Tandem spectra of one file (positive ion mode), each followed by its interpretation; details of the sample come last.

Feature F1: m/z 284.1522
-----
> 70.0659;6 [C4H8N+]
> 96.0815;5 [C6H10N+]
> 109.0892;6
> 121.0890;5
> 188.0711;6
> 238.0869;16 [C13H10N4O+•]
> 239.0948;9 [C13H11N4O+]
> 240.1024;11 [C13H12N4O+•]
> 252.1024;11 [C14H12N4O+•]
> 253.1104;8 [C14H13N4O+]
> 255.1133;28 [C13H13N5O+•]
> 269.1290;99 [C14H15N5O+•]
> 270.1365;64 [C14H16N5O+]
> 284.1524;100 [C15H18N5O+ precursor]
-----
Tentative composition C15H18N5O+. Retention 12.3 min.

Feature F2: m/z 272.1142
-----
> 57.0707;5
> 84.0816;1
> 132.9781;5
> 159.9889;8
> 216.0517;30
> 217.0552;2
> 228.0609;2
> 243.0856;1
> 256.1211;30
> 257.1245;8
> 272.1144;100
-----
Neutral losses: C4H8 to 216.0517. Low-mass fragments fit 57.0707 C4H9+. Tentative formulas, best first: C13H22NOS2+ 0.28. Retention 12.3 min.

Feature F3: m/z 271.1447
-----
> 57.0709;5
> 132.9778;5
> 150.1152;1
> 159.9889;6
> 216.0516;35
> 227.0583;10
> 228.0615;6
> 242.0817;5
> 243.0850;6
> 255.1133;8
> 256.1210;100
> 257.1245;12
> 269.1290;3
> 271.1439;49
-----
Tentative composition C16H19N2O2+. This scan alone may not settle the call. Retention 12.2 min.

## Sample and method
Source given for the study: environmental samples
Method: hydroxyl derivatization
Study: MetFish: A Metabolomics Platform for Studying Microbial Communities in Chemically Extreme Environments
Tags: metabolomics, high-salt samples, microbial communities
